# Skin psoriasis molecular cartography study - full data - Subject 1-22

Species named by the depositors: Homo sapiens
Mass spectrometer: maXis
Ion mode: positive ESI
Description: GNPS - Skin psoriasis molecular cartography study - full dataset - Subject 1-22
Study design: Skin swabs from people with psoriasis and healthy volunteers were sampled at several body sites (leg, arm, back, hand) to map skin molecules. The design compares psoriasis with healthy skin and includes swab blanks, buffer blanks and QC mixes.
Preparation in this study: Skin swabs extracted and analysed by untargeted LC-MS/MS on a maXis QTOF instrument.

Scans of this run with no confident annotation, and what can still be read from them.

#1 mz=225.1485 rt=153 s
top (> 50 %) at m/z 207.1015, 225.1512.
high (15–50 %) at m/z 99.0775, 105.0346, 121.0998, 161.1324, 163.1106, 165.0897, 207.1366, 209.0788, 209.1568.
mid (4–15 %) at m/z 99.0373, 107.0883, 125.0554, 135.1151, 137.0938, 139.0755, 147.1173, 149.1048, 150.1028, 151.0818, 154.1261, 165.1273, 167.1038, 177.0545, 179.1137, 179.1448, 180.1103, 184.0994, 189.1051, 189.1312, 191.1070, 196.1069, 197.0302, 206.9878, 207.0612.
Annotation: Losses from the precursor: C2H4O2 to 165.1273, CH2O2 + H2O to 161.1324. Small ions: 161.1324 C12H17+, 147.1173 C11H15+. Formula: undetermined. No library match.

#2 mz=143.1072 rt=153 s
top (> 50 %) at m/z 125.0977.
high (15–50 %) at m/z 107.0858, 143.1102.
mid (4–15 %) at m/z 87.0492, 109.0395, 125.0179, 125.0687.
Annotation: The ion is C8H15O2+. This ion alone may not settle the call.

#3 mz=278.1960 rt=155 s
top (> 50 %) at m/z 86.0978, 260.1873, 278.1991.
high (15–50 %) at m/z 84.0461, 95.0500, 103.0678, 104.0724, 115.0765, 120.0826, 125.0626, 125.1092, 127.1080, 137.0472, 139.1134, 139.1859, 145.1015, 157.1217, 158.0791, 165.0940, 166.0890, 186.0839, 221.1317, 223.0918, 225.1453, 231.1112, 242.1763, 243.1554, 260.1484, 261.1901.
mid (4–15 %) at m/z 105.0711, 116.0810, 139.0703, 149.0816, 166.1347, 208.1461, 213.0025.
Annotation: Losses from the precursor: 2 H2O to 242.1763. Small ions: 145.1015 C11H13+. Formula: undetermined. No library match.

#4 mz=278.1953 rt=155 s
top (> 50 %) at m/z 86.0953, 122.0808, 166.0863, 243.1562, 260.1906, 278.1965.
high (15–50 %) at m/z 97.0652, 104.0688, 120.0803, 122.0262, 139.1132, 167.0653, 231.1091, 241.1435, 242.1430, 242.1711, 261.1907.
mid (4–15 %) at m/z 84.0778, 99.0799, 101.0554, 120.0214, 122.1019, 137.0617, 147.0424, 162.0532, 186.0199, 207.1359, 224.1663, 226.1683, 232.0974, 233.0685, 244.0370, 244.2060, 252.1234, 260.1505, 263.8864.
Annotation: Small ions: 122.0808 C4H12NO3+, 120.0803 C8H10N+, 86.0953 C5H12N+. Formula: undetermined. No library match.

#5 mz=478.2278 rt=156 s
top (> 50 %) at m/z 133.0485 [C5H9O4+].
high (15–50 %) at m/z 97.0307, 107.0495 [C7H7O+], 115.0387 [C5H7O3+], 133.0862 [C6H13O3+], 145.0597, 149.0591 [C9H9O2+], 149.0941, 185.0550, 209.1158 [C12H17O3+], 233.0785, 233.1181 [C14H17O3+], 234.0877 [C13H14O4+•], 259.0823 [C11H15O7+], 263.1295, 267.1582 [C15H23O4+], 277.0924 [C11H17O8+], 295.1077, 329.1570 [C16H25O7+], 476.2506.
mid (4–15 %) at m/z 150.0992, 158.0648, 161.0662, 173.0562, 173.0942, 174.0627, 195.0999 [C11H15O3+], 203.0699 [C12H11O3+], 246.1216, 264.1270, 265.1429 [C15H21O4+], 279.1178, 295.1517 [C16H23O5+], 299.1509, 330.1570 [C15H24NO7+], 346.1836 [C16H28NO7+].
Annotation: Likely CC(CCc1ccc(O)cc1)OC1OC(COC2OCC(O)(CO)C2O)C(O)C(O)C1O or a close isomer (C21H32O11, [M+NH4]+).
Candidates for C21H32O11 [M+NH4]+, with the chance of each: CC(CCc1ccc(O)cc1)OC1OC(COC2OCC(O)(CO)C2O)C(O)C(O)C1O: 0.24 | CC(CCc1ccc(O)cc1)OC1OC(COC2OC(CO)C(O)C2O)C(O)C(O)C1O: 0.05 | CC(O)CCc1ccc(OC2OC(COC3OC(CO)C(O)C3O)C(O)C(O)C2O)cc1: 0.04 | Cc1cc(OC2OC(COC3OCC(O)(CO)C3O)C(O)C(O)C2O)c(C(C)C)cc1O: 0.03 | CC(CCc1cccc(O)c1)OC1OC(COC2OCC(O)(CO)C2O)C(O)C(O)C1O (in silico): 0.03 | none of these: 0.61

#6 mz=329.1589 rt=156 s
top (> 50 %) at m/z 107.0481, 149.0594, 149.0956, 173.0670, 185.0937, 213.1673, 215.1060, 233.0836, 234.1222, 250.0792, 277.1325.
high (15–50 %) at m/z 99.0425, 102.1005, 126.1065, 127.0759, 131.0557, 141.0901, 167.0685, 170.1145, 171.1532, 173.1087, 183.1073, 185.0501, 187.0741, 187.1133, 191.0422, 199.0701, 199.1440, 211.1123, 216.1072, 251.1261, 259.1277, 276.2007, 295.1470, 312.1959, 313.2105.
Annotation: Best ion formula, uncertain: C16H25O7+. Some main peaks are unassigned, so the spectrum may be mixed.

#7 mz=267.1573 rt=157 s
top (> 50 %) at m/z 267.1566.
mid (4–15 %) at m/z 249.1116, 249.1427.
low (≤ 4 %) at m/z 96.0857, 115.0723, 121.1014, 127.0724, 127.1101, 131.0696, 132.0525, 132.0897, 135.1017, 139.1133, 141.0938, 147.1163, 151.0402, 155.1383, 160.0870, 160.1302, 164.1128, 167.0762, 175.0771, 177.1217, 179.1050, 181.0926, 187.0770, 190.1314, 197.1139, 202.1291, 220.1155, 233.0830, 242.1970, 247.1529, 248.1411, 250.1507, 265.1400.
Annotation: Best ion formula, uncertain: C15H23O4+. A better scan would help confirm this.

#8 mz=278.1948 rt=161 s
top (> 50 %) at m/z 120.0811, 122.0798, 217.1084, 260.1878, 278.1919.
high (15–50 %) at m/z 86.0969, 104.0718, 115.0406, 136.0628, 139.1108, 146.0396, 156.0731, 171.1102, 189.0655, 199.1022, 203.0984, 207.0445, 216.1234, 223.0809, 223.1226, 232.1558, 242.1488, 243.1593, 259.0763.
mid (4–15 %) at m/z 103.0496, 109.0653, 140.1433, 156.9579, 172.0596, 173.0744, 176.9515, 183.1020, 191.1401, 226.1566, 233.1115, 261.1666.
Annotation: Losses from the precursor: H2O + NH3 to 243.1593. Small ions: 140.1433 C9H18N+, 122.0798 C4H12NO3+, 120.0811 C8H10N+, 86.0969 C5H12N+. Formula: undetermined. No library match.

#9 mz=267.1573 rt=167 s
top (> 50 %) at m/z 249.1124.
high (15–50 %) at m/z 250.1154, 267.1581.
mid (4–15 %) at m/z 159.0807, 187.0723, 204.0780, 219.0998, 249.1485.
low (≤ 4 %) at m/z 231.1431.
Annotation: Best ion formula, uncertain: C15H23O4+. A better scan would help confirm this. Some main peaks are unassigned, so the spectrum may be mixed.

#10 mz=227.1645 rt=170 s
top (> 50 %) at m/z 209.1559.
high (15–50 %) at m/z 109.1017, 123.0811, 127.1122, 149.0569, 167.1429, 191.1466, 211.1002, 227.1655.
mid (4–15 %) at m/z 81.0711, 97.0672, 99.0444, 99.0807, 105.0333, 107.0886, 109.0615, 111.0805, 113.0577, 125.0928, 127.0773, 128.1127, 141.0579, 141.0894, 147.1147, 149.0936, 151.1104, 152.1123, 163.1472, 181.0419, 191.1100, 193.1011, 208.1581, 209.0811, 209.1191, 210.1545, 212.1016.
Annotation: Ion C13H23O3+, likely [M+H]+ of C13H22O3; structure open.

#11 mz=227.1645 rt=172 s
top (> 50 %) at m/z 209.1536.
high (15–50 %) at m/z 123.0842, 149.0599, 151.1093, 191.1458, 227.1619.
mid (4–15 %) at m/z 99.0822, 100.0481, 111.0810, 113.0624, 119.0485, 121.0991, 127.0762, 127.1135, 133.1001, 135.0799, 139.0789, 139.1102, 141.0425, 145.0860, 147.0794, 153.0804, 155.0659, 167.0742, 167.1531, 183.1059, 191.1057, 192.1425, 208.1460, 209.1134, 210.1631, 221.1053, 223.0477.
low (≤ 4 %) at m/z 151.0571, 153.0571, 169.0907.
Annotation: Ion C13H23O3+, likely [M+H]+ of C13H22O3; structure open.

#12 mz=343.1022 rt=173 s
top (> 50 %) at m/z 181.0500 [C9H9O4+].
high (15–50 %) at m/z 163.0778, 341.1909, 343.1036 [precursor].
mid (4–15 %) at m/z 85.0261, 85.0795, 86.0948, 105.0337 [C7H5O+], 109.0666, 109.1001 [C8H13+], 140.0494, 143.1109, 149.0964 [C10H13O+], 165.0582, 173.0764, 182.0574, 183.1545, 193.1193, 199.0616, 211.0702, 211.1427, 213.1586, 228.1597, 245.1839, 253.0867, 267.1532, 280.1545, 283.1849, 285.0572, 300.1800, 302.1524, 307.1478, 309.1866, 325.0930 [C15H17O8+], 325.2162, 327.1955.
Annotation: Best ion formula, uncertain: C15H19O9+.

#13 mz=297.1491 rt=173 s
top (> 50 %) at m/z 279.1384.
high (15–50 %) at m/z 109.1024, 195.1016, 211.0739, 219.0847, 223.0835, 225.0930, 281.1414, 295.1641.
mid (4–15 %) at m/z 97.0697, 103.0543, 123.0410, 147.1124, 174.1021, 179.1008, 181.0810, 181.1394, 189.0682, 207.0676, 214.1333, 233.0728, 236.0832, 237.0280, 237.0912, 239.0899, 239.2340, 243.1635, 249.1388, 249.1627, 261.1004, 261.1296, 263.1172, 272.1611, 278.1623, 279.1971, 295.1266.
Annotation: The ion is C19H21O3+.

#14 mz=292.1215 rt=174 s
top (> 50 %) at m/z 203.0726 [C9H15O3S+], 292.1196 [precursor].
high (15–50 %) at m/z 107.0484 [C7H7O+], 122.0279 [C3H8NO2S+], 153.0900 [C9H13O2+], 160.0602 [C6H10NO4+], 171.1035, 173.1140, 275.1669.
mid (4–15 %) at m/z 97.0644 [C6H9O+], 99.0818, 107.0866 [C8H11+], 110.9812, 124.0194, 127.0703, 135.0786, 136.0586, 136.0900, 140.1227, 151.0363, 161.0631, 169.0825, 181.0499 [C9H9O4+], 191.1034, 211.1394, 219.0190, 233.0359, 239.1575, 246.1147 [C11H20NO3S+], 248.1604, 256.0936, 257.1744, 258.1850, 274.1058, 275.1129, 276.1791.
Annotation: Ion C12H22NO5S+, likely [M+H]+ of C12H21NO5S; structure open. Class: Carboxylic acids and derivatives.

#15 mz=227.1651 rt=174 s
top (> 50 %) at m/z 209.1522 [C13H21O2+].
high (15–50 %) at m/z 123.0812 [C8H11O+], 127.0782, 151.1156, 155.0694 [C8H11O3+], 169.1198, 183.1008 [C10H15O3+], 191.1418 [C13H19O+], 209.0811, 211.0986, 227.1624 [precursor].
mid (4–15 %) at m/z 93.0704 [C7H9+], 97.0635 [C6H9O+], 99.0490, 105.0387, 105.0706 [C8H9+], 109.1008 [C8H13+], 124.0822, 127.1141, 128.1125, 129.0538 [C6H9O3+], 129.0815, 133.1027, 135.0805, 137.0964 [C9H13O+], 149.0657, 152.0414, 153.0514, 167.0671, 173.1322 [C13H17+], 174.1024, 174.1333, 182.1147, 184.1044, 209.1148, 210.1504.
Annotation: Best ion formula, uncertain: C13H23O3+.

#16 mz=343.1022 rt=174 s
top (> 50 %) at m/z 181.0502 [C9H9O4+].
high (15–50 %) at m/z 105.0332 [C7H5O+], 163.0739, 341.1924, 343.0986 [precursor].
mid (4–15 %) at m/z 95.0845 [C7H11+], 133.0837, 153.0895, 155.1066 [C9H15O2+], 164.0779, 165.0553 [C9H9O3+], 165.1287, 177.0162, 183.0612, 183.1092, 183.1507, 184.1001, 193.0502 [C10H9O4+], 195.0601, 199.0622, 205.1209, 207.1341, 209.1535, 226.0848, 233.0368, 237.1143, 239.0868, 273.0186, 289.1933, 291.1931, 297.1895, 307.1934, 309.2107, 325.0883, 325.1953, 341.2664.
Annotation: Best ion formula, uncertain: C15H19O9+.
